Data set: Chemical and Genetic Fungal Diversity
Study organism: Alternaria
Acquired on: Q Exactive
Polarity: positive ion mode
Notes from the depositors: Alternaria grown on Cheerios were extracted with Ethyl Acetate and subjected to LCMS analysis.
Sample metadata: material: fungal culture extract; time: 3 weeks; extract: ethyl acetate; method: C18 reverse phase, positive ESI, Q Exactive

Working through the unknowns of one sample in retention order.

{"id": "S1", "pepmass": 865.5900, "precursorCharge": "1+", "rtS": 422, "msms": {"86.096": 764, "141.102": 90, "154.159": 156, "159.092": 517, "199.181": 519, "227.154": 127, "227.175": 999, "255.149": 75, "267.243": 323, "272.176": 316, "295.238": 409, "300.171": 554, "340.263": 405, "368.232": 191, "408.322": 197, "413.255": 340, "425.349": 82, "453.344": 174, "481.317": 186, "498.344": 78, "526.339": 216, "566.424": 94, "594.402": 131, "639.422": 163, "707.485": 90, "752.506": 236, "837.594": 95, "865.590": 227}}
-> Small ions: 159.092 C10H11N2+, 154.159 C10H20N+, 141.102 C7H13N2O+, 86.096 C5H12N+. Commonly read as 159.092 (tryptophan immonium), 86.096 (leucine or isoleucine immonium), though other structures fit. No confident formula. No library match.

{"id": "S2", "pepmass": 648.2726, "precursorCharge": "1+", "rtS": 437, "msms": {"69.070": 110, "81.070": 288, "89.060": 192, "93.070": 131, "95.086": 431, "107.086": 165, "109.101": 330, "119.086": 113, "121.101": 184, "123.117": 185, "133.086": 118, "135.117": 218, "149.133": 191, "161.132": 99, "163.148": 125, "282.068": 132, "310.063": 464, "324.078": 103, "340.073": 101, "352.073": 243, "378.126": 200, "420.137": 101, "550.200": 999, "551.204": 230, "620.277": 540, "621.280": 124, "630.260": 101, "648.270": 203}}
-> Neutral losses: CO to 620.277. Ranked ion formulas (unconfirmed): C36H43NO8P+ 0.58. If right, neutral C36H42NO8P, [M+H]+. If C36H43NO8P+: assigned ions: 630.260 C36H41NO7P+, 620.277 C35H43NO7P+, 550.200 C30H33NO7P+, 420.137 C24H23NO4P+, 378.126 C22H21NO3P+, 352.073 C19H15NO4P+, 340.073 C18H15NO4P+, 324.078 C18H15NO3P+, 310.063 C17H13NO3P+, 163.148 C12H19+, 161.132 C12H17+, 149.133 C11H17+, 135.117 C10H15+, 123.117 C9H15+, 121.101 C9H13+, 119.086 C9H11+, 109.101 C8H13+, 107.086 C8H11+, 95.086 C7H11+, 93.070 C7H9+, 81.070 C6H9+, 69.070 C5H9+. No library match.

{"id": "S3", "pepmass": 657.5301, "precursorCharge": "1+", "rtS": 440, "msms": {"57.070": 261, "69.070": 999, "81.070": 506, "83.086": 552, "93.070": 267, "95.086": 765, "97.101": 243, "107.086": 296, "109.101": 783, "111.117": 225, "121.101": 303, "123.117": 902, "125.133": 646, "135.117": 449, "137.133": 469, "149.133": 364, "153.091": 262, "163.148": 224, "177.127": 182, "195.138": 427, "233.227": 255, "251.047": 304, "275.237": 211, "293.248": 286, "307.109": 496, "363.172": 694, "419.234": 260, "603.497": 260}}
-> Likely the lipid MG 16:1 (C19H36O4, [2M+H]+). Another ion of the same compound would help confirm this.
Assigned peaks: 57.070: C4H9+ | 69.070: C5H9+ | 81.070: C6H9+ | 83.086: C6H11+ | 93.070: C7H9+ | 95.086: C7H11+ | 97.101: C7H13+ | 107.086: C8H11+ | 109.101: C8H13+ | 111.117: C8H15+ | 121.101: C9H13+ | 123.117: C9H15+ | 125.133: C9H17+ | 135.117: C10H15+ | 137.133: C10H17+ | 149.133: C11H17+ | 153.091: C9H13O2+ | 163.148: C12H19+ | 177.127: C12H17O+ | 195.138: C12H19O2+ | 233.227: C17H29+ | 275.237: C19H31O+ | 293.248: C19H33O2+ | 603.497: C38H67O5+

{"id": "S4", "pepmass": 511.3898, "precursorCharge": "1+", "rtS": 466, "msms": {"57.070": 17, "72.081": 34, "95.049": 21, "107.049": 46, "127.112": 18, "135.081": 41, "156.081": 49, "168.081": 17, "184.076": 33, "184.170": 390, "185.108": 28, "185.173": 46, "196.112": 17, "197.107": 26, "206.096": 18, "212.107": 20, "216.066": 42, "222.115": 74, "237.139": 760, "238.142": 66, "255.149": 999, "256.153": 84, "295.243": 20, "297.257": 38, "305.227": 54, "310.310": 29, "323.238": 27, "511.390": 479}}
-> Ranked ion formulas (unconfirmed): C32H51N2O3+ 0.68. If right, neutral C32H50N2O3, [M+H]+. If C32H51N2O3+: fragments: 305.227 C23H29+, 255.149 C16H19N2O+, 237.139 C16H17N2+, 216.066 C12H10NO3+, 184.170 C11H22NO+, 156.081 C11H10N+, 135.081 C9H11O+, 107.049 C7H7O+. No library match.

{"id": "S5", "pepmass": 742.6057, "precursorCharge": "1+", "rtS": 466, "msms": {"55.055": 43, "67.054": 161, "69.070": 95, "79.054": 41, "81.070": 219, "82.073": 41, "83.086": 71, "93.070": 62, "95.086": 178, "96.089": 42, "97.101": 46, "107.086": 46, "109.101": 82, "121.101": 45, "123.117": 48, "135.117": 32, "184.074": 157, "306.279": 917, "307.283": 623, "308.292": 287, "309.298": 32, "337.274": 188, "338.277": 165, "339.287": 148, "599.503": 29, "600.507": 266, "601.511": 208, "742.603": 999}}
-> Small ions: 123.117 C9H15+, 109.101 C8H13+, 95.086 C7H11+, 93.070 C7H9+, 83.086 C6H11+, 81.070 C6H9+, 69.070 C5H9+, 67.054 C5H7+. No confident formula. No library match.

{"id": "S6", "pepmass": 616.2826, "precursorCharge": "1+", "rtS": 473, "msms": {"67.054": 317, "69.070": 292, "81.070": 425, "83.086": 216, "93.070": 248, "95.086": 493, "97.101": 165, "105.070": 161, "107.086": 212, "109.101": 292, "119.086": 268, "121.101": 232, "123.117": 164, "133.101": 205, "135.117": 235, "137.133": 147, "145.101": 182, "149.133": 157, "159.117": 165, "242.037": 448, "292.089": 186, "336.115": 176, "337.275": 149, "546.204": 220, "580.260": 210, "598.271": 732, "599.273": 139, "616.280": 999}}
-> Neutral losses: H2O to 598.271. Small ions: 159.117 C12H15+, 149.133 C11H17+, 145.101 C11H13+, 137.133 C10H17+, 135.117 C10H15+, 133.101 C10H13+, 123.117 C9H15+, 121.101 C9H13+, 119.086 C9H11+, 109.101 C8H13+, 107.086 C8H11+, 105.070 C8H9+, 97.101 C7H13+, 95.086 C7H11+, 93.070 C7H9+, 83.086 C6H11+, 81.070 C6H9+, 69.070 C5H9+, 67.054 C5H7+. Ranked ion formulas (unconfirmed): C36H43NO6P+ 0.36. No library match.

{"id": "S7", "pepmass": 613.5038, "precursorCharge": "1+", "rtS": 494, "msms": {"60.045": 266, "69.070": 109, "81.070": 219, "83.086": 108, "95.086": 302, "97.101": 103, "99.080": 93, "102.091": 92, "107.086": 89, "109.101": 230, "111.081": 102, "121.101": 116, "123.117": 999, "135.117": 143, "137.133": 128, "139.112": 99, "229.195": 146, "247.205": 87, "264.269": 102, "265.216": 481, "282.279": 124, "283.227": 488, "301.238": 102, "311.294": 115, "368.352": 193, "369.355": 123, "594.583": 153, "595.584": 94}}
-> Small ions: 139.112 C9H15O+, 137.133 C10H17+, 135.117 C10H15+, 123.117 C9H15+, 121.101 C9H13+, 111.081 C7H11O+, 109.101 C8H13+, 107.086 C8H11+, 102.091 C5H12NO+, 99.080 C6H11O+, 97.101 C7H13+, 95.086 C7H11+, 83.086 C6H11+, 81.070 C6H9+, 69.070 C5H9+, 60.045 C2H6NO+. No confident formula. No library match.

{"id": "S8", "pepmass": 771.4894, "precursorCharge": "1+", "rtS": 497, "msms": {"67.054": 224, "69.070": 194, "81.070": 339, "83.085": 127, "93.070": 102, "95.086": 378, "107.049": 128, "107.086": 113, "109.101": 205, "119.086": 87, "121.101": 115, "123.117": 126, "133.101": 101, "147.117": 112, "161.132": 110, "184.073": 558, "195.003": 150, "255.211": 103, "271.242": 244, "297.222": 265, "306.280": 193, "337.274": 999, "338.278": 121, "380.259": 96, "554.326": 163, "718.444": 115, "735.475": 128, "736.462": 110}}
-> Small ions: 161.132 C12H17+, 147.117 C11H15+, 133.101 C10H13+, 123.117 C9H15+, 121.101 C9H13+, 119.086 C9H11+, 109.101 C8H13+, 107.086 C8H11+, 107.049 C7H7O+, 95.086 C7H11+, 93.070 C7H9+, 83.085 C6H11+, 81.070 C6H9+, 69.070 C5H9+, 67.054 C5H7+. No confident formula. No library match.
